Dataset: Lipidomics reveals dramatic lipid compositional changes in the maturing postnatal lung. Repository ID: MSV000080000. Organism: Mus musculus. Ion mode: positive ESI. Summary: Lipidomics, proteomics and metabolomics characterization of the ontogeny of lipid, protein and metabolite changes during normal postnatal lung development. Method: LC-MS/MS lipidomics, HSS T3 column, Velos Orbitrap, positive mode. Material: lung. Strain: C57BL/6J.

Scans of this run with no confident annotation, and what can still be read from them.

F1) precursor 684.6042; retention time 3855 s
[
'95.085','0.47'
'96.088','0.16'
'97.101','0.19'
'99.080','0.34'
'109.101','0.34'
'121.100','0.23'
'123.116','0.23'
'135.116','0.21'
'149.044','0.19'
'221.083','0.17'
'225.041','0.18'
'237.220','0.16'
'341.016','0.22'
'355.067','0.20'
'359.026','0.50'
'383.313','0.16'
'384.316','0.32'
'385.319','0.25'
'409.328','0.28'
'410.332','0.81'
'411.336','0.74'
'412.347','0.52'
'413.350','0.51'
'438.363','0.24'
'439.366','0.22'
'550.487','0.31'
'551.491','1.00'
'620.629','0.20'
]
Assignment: Tentative composition C41H82NO6+.

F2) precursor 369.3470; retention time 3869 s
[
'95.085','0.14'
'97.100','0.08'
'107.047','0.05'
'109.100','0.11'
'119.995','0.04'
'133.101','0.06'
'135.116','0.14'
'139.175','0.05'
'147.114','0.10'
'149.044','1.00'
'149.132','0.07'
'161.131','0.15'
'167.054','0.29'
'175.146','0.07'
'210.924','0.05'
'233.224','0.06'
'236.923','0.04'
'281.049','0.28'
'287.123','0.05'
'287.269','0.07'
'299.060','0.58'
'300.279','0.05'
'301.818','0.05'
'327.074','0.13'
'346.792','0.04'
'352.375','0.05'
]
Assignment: By mass alone: 161.131 C12H17+, 149.132 C11H17+, 149.044 C5H9O5+, 135.116 C10H15+, 109.100 C8H13+, 97.100 C7H13+, 95.085 C7H11+. No formula scored well. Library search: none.

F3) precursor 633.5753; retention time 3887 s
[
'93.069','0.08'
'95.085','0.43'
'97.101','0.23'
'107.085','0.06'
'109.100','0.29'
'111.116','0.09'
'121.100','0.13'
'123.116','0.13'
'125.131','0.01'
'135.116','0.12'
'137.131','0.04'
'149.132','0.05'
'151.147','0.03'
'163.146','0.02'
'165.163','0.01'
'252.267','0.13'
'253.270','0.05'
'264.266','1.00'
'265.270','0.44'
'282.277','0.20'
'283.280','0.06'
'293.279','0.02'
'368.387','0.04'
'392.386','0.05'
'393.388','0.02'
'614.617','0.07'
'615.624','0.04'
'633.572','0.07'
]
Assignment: By mass alone: 135.116 C10H15+, 123.116 C9H15+, 121.100 C9H13+, 111.116 C8H15+, 109.100 C8H13+, 107.085 C8H11+, 97.101 C7H13+, 95.085 C7H11+, 93.069 C7H9+. No formula scored well. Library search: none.

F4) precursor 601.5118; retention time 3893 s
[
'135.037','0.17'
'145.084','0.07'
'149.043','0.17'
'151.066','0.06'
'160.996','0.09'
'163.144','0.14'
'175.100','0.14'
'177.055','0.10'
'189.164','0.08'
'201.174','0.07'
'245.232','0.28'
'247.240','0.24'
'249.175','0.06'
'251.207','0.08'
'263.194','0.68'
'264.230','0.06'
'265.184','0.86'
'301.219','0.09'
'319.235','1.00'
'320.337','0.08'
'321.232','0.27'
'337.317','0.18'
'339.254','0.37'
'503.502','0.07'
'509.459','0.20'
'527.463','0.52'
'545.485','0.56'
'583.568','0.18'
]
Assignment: Tentative composition C39H69O4+. A better scan would help confirm this. Much of the strong signal is not assigned to this ion.

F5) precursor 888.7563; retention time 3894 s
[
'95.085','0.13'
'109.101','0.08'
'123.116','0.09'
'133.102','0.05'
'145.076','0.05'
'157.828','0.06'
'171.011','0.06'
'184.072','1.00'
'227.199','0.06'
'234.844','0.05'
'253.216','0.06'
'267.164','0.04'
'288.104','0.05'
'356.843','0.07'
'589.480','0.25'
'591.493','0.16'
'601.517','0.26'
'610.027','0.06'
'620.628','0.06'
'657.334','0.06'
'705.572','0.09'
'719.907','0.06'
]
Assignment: By mass alone: 123.116 C9H15+, 109.101 C8H13+, 95.085 C7H11+. No formula scored well. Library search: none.

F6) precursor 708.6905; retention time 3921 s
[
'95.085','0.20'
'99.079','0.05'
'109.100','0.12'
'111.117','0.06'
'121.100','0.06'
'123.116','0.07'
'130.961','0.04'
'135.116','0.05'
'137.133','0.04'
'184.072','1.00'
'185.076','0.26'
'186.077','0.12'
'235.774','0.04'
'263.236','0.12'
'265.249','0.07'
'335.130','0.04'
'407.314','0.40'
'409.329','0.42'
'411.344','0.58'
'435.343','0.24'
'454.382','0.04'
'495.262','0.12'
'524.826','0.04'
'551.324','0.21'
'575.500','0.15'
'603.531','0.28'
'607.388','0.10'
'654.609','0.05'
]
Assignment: By mass alone: 135.116 C10H15+, 123.116 C9H15+, 111.117 C8H15+, 109.100 C8H13+, 95.085 C7H11+. No formula scored well. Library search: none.

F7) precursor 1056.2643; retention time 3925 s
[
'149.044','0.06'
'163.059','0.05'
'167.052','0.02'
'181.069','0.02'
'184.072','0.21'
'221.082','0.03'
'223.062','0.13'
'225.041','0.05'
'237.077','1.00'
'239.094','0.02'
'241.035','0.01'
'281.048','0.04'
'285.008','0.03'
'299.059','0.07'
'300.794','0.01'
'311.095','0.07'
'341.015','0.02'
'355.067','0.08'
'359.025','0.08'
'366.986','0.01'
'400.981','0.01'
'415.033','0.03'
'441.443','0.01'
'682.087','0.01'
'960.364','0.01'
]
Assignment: By mass alone: 163.059 C6H11O5+, 149.044 C5H9O5+. No formula scored well. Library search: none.

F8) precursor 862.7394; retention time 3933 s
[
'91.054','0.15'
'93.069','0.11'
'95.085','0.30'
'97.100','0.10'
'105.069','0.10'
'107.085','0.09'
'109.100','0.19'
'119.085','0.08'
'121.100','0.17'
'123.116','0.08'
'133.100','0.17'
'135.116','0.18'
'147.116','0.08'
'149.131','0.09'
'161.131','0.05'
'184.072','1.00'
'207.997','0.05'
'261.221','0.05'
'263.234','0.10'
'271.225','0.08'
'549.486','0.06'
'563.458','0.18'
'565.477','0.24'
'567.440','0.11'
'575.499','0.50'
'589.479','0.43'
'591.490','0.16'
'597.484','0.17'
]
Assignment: By mass alone: 149.131 C11H17+, 147.116 C11H15+, 135.116 C10H15+, 133.100 C10H13+, 123.116 C9H15+, 121.100 C9H13+, 119.085 C9H11+, 109.100 C8H13+, 107.085 C8H11+, 105.069 C8H9+, 97.100 C7H13+, 95.085 C7H11+, 93.069 C7H9+, 91.054 C7H7+. No formula scored well. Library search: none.

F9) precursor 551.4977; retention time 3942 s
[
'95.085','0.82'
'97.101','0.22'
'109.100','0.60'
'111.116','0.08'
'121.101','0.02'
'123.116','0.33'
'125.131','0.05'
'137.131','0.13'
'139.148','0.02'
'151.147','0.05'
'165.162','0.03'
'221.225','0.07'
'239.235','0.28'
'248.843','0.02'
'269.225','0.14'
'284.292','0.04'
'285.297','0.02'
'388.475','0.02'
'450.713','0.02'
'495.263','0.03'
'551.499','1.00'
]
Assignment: Ion formula C35H67O4+; adduct and structure open. Likely class: Glycerolipids.
Fragment ions: 551.499 = C35H67O4+ (precursor) | 269.225 = C20H29+ | 239.235 = C16H31O+ | 221.225 = C16H29+ | 151.147 = C11H19+ | 137.131 = C10H17+ | 125.131 = C9H17+ | 123.116 = C9H15+ | 111.116 = C8H15+ | 109.100 = C8H13+ | 97.101 = C7H13+ | 95.085 = C7H11+

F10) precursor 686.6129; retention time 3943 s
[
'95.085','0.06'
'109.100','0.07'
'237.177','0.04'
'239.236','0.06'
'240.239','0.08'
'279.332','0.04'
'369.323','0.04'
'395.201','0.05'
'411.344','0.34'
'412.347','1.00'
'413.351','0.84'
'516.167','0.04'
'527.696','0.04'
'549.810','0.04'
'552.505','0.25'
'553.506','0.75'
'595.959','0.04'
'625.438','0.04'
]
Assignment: By mass alone: 109.100 C8H13+, 95.085 C7H11+. No formula scored well. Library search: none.

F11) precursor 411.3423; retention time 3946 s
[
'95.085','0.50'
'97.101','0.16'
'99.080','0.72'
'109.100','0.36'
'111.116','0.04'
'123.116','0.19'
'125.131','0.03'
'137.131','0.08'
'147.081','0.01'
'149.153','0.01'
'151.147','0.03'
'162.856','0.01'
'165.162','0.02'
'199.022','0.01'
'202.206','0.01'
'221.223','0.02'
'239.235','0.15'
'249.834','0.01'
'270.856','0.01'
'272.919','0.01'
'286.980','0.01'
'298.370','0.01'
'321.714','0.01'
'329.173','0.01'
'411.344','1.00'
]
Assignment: Ion formula C25H47O4+; adduct and structure open. Likely class: Glycerolipids.
Fragment ions: 411.344 = C25H47O4+ (precursor) | 239.235 = C16H31O+ | 151.147 = C11H19+ | 137.131 = C10H17+ | 125.131 = C9H17+ | 123.116 = C9H15+ | 111.116 = C8H15+ | 109.100 = C8H13+ | 99.080 = C6H11O+ | 97.101 = C7H13+ | 95.085 = C7H11+

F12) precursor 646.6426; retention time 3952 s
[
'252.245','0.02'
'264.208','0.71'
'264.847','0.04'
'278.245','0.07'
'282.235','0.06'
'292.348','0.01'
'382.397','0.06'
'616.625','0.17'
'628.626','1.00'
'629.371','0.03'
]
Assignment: Ion formula C43H84NO2+; adduct and structure open. A better scan would help confirm this.

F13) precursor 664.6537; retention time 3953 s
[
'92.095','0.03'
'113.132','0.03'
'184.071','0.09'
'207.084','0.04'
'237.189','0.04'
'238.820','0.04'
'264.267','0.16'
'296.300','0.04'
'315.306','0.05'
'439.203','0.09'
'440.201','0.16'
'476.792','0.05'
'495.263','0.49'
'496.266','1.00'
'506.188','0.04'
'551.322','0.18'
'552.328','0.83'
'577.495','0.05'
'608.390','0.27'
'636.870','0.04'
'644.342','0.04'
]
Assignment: Tentative composition C43H86NO3+. Much of the strong signal is not assigned to this ion.

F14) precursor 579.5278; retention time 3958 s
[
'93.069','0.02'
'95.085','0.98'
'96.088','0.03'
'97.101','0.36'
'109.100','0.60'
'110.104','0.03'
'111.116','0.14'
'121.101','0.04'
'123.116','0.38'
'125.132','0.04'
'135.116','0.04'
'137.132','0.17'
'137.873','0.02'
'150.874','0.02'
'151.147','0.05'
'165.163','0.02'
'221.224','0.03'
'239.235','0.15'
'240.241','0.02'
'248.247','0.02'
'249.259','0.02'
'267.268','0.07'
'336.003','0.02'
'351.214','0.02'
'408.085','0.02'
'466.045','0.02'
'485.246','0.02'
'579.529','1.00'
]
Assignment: Tentative composition C37H71O4+.
Fragment ions: 579.529 = C37H71O4+ (precursor) | 239.235 = C16H31O+ | 151.147 = C11H19+ | 137.132 = C10H17+ | 125.132 = C9H17+ | 123.116 = C9H15+ | 111.116 = C8H15+ | 109.100 = C8H13+ | 97.101 = C7H13+ | 95.085 = C7H11+

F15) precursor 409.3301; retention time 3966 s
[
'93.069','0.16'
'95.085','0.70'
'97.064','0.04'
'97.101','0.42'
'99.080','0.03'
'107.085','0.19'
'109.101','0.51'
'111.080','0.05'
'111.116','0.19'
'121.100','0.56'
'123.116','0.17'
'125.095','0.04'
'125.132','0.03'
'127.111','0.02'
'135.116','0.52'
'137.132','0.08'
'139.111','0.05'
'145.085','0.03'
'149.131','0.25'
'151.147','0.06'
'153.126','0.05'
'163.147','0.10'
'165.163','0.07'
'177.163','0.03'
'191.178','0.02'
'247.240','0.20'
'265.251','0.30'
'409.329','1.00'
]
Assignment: Tentative composition C25H45O4+.
Fragment ions: 409.329 = C25H45O4+ (precursor) | 265.251 = C18H33O+ | 247.240 = C18H31+ | 177.163 = C13H21+ | 165.163 = C12H21+ | 163.147 = C12H19+ | 153.126 = C10H17O+ | 151.147 = C11H19+ | 149.131 = C11H17+ | 145.085 = C7H13O3+ | 139.111 = C9H15O+ | 137.132 = C10H17+ | 135.116 = C10H15+ | 125.132 = C9H17+ | 125.095 = C8H13O+ | 123.116 = C9H15+ | 121.100 = C9H13+ | 111.116 = C8H15+ | 111.080 = C7H11O+ | 109.101 = C8H13+ | 107.085 = C8H11+ | 99.080 = C6H11O+ | 97.101 = C7H13+ | 97.064 = C6H9O+ | 95.085 = C7H11+ | 93.069 = C7H9+

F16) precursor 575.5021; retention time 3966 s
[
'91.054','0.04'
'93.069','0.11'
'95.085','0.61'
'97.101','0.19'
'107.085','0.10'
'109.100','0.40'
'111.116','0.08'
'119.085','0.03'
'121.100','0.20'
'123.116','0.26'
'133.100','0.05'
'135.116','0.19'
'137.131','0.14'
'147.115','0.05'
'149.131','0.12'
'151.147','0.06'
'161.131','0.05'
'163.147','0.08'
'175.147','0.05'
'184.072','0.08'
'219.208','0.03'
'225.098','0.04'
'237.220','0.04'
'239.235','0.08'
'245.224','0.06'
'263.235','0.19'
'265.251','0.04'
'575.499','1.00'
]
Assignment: By mass alone: 163.147 C12H19+, 161.131 C12H17+, 151.147 C11H19+, 149.131 C11H17+, 147.115 C11H15+, 137.131 C10H17+, 135.116 C10H15+, 133.100 C10H13+, 123.116 C9H15+, 121.100 C9H13+, 119.085 C9H11+, 111.116 C8H15+, 109.100 C8H13+, 107.085 C8H11+, 97.101 C7H13+, 95.085 C7H11+, 93.069 C7H9+, 91.054 C7H7+. Ranked ion formulas (unconfirmed): C34H71O4S+ 0.33. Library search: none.

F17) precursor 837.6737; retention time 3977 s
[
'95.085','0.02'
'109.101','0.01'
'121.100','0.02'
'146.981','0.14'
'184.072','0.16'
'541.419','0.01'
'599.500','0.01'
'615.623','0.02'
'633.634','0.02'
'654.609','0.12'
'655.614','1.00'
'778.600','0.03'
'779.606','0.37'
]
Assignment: Ion formula C47H95N2NaO6P+; adduct and structure open.
Fragment ions: 654.609 = C42H81NNaO2+ | 146.981 = C2H5NaO4P+

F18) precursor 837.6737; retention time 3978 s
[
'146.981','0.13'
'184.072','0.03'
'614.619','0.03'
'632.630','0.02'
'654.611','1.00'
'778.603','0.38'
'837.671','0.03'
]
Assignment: Probably SM 42:1;O2, C47H95N2O6P, as [M+Na]+.
Fragment ions: 837.671 = C47H95N2NaO6P+ (precursor) | 778.603 = C44H86NNaO6P+ loss of C3H9N | 654.611 = C42H81NNaO2+ | 146.981 = C2H5NaO4P+

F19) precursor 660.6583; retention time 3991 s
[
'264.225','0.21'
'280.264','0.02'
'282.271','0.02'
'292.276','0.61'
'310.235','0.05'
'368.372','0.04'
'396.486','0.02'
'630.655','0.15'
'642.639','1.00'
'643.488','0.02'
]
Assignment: Tentative composition C44H86NO2+. A better scan would help confirm this.
